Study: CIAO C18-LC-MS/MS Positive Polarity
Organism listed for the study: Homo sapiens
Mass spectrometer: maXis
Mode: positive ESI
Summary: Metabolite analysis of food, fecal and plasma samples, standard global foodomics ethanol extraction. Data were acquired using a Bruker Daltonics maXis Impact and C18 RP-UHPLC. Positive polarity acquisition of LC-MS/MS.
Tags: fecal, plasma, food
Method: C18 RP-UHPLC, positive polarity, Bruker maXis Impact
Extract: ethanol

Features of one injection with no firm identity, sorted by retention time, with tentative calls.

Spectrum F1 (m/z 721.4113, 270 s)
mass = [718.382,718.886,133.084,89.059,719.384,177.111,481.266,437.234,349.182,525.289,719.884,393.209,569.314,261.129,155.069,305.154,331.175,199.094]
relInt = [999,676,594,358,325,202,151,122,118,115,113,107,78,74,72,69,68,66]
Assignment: By mass alone: 89.059 C4H9O2+. Possible markers: 89.059 (polyethylene glycol unit). Formula: undetermined. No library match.

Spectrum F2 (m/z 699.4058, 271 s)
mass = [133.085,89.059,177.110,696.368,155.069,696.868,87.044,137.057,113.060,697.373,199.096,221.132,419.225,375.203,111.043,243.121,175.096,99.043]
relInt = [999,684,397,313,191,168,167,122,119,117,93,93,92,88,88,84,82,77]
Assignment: By mass alone: 113.060 C6H9O2+, 89.059 C4H9O2+, 87.044 C4H7O2+. Possible markers: 89.059 (polyethylene glycol unit). Formula candidates: C38H60NaO10+, score 0.09. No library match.

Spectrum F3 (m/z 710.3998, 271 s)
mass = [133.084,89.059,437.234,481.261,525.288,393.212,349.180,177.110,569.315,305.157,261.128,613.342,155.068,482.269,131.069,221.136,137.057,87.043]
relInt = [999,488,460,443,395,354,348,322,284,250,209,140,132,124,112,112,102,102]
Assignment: By mass alone: 89.059 C4H9O2+, 87.043 C4H7O2+. Possible markers: 89.059 (polyethylene glycol unit). Formula: undetermined. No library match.

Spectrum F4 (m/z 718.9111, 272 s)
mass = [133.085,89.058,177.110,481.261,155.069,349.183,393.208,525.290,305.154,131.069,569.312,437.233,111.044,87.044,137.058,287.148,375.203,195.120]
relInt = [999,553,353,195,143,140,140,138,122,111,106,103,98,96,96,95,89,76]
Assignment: By mass alone: 111.044 C6H7O2+, 89.058 C4H9O2+, 87.044 C4H7O2+. Possible markers: 89.058 (polyethylene glycol unit). Formula: undetermined. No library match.

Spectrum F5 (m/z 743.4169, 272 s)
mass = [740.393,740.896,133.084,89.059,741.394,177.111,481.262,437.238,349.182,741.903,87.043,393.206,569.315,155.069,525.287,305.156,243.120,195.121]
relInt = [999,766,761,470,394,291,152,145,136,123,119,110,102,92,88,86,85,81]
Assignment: By mass alone: 89.059 C4H9O2+, 87.043 C4H7O2+. Possible markers: 89.059 (polyethylene glycol unit). Formula: undetermined. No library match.

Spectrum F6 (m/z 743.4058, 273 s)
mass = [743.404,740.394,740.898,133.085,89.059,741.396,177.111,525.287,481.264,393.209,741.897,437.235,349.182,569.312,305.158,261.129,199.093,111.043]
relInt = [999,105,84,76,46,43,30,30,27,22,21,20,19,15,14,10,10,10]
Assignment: By mass alone: 89.059 C4H9O2+. Possible markers: 89.059 (polyethylene glycol unit). Formula: undetermined. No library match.

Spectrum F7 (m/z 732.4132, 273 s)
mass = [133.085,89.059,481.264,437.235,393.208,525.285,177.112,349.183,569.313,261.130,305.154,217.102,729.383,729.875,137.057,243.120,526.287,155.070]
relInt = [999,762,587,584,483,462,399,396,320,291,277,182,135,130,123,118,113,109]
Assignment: By mass alone: 89.059 C4H9O2+. Possible markers: 89.059 (polyethylene glycol unit). Formula: undetermined. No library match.

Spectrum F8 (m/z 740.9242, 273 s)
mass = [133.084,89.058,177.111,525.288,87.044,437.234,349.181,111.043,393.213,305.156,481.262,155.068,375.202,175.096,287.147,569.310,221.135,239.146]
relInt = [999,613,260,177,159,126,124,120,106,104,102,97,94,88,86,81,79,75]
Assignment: By mass alone: 89.058 C4H9O2+, 87.044 C4H7O2+. Possible markers: 89.058 (polyethylene glycol unit). Formula: undetermined. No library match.

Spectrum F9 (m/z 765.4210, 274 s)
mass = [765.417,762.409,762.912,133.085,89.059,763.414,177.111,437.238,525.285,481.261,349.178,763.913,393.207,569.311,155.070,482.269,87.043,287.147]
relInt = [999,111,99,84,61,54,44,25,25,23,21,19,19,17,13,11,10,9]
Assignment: By mass alone: 89.059 C4H9O2+, 87.043 C4H7O2+. Possible markers: 89.059 (polyethylene glycol unit). Formula: undetermined. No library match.

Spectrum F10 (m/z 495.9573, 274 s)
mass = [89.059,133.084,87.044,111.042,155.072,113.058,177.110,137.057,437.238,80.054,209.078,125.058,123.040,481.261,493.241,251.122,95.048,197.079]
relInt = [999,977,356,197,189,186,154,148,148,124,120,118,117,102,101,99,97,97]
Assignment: By mass alone: 89.059 C4H9O2+, 87.044 C4H7O2+. Possible markers: 89.059 (polyethylene glycol unit). Formula: undetermined. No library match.

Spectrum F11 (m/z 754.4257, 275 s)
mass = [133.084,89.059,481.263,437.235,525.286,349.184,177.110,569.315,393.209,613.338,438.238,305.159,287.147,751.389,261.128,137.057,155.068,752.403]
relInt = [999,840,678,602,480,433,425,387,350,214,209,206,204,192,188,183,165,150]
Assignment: By mass alone: 89.059 C4H9O2+. Possible markers: 89.059 (polyethylene glycol unit). Formula: undetermined. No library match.

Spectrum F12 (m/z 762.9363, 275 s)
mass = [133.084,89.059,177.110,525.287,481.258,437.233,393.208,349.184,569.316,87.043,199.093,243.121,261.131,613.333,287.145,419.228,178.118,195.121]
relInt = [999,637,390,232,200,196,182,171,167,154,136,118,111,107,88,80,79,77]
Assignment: By mass alone: 89.059 C4H9O2+, 87.043 C4H7O2+. Possible markers: 89.059 (polyethylene glycol unit). Formula: undetermined. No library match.

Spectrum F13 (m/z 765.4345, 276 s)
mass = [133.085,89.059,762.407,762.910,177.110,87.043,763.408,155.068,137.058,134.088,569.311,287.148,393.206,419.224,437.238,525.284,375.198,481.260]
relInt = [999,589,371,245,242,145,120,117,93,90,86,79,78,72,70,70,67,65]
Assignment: By mass alone: 89.059 C4H9O2+, 87.043 C4H7O2+. Possible markers: 89.059 (polyethylene glycol unit). Formula: undetermined. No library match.

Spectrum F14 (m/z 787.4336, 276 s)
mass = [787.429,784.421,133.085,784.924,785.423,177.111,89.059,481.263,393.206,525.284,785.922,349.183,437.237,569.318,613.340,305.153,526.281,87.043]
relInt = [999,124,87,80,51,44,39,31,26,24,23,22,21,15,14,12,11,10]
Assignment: By mass alone: 89.059 C4H9O2+, 87.043 C4H7O2+. Possible markers: 89.059 (polyethylene glycol unit). Formula: undetermined. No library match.

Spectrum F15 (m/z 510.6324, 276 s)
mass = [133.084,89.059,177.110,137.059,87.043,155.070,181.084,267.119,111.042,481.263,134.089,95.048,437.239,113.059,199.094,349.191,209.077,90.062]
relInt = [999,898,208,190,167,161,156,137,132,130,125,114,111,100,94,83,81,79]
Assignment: By mass alone: 89.059 C4H9O2+, 87.043 C4H7O2+. Possible markers: 89.059 (polyethylene glycol unit). Formula: undetermined. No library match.

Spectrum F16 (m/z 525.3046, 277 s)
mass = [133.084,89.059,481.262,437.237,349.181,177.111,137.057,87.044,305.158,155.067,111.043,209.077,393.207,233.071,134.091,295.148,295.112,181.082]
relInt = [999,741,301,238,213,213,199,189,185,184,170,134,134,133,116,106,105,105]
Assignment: By mass alone: 89.059 C4H9O2+, 87.044 C4H7O2+. Possible markers: 89.059 (polyethylene glycol unit). Formula: undetermined. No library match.

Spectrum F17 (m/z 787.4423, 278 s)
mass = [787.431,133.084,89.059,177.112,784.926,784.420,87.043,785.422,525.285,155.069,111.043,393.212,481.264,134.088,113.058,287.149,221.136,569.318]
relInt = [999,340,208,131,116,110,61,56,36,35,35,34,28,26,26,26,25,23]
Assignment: By mass alone: 89.059 C4H9O2+, 87.043 C4H7O2+. Possible markers: 89.059 (polyethylene glycol unit). Formula: undetermined. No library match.

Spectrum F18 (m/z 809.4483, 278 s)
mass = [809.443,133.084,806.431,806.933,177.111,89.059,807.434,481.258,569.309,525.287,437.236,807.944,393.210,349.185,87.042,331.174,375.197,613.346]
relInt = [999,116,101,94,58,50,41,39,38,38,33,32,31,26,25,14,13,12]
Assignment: By mass alone: 89.059 C4H9O2+, 87.042 C4H7O2+. Possible markers: 89.059 (polyethylene glycol unit). Formula: undetermined. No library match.

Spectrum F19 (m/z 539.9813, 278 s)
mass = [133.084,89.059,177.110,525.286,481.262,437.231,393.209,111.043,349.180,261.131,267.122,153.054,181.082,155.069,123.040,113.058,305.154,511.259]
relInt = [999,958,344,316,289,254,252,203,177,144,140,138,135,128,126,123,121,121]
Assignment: By mass alone: 89.059 C4H9O2+. Possible markers: 89.059 (polyethylene glycol unit). Formula: undetermined. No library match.

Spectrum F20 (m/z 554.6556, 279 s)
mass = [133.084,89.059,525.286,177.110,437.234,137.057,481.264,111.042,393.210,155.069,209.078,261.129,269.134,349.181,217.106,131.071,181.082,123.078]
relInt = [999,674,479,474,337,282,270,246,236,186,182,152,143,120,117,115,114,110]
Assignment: By mass alone: 89.059 C4H9O2+. Possible markers: 89.059 (polyethylene glycol unit). Formula: undetermined. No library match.

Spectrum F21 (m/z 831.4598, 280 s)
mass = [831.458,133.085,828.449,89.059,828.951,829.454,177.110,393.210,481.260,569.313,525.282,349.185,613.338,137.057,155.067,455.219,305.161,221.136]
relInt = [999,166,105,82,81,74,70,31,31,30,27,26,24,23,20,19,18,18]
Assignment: By mass alone: 89.059 C4H9O2+. Possible markers: 89.059 (polyethylene glycol unit). Formula: undetermined. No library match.

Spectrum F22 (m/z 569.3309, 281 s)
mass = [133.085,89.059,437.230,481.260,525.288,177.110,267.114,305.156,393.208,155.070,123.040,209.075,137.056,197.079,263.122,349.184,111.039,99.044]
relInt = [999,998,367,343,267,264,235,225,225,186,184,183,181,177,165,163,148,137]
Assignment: Best ion formula, uncertain: C30H49O10+. This scan alone may not settle the call. (p = 0.78).
Annotated peaks: 89.059 C4H9O2+ | 99.044 C5H7O2+ | 133.085 C6H13O3+ | 155.070 C8H11O3+ | 177.110 C8H17O4+ | 267.114 C21H15+ | 305.156 C14H25O7+ | 349.184 C16H29O8+ | 393.208 C18H33O9+

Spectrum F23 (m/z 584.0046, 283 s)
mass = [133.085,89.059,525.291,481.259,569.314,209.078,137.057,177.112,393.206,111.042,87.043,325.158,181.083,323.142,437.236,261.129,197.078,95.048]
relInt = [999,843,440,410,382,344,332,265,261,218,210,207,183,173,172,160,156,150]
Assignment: By mass alone: 89.059 C4H9O2+, 87.043 C4H7O2+. Possible markers: 89.059 (polyethylene glycol unit). Formula: undetermined. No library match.

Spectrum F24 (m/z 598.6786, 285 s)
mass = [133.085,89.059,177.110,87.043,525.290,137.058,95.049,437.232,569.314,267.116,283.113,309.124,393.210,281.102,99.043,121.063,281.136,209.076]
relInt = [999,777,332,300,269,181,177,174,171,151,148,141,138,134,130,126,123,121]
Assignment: By mass alone: 95.049 C6H7O+, 89.059 C4H9O2+, 87.043 C4H7O2+. Possible markers: 89.059 (polyethylene glycol unit). Formula: undetermined. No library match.

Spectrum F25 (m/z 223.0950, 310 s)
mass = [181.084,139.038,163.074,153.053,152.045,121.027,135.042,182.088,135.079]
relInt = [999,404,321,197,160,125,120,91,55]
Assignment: Ion formula C12H15O4+; adduct and structure open. (p = 1.00).
Structure candidates for C12H16O5 [M+H-H2O]+, most likely first: 0.30 CMPF, CCCc1oc(CCC(=O)O)c(C(=O)O)c1C | 0.70 none of these
Annotated peaks: 121.027 C7H5O2+ | 135.042 C8H7O2+ | 135.079 C9H11O+ | 139.038 C7H7O3+ | 153.053 C8H9O3+ | 163.074 C10H11O2+
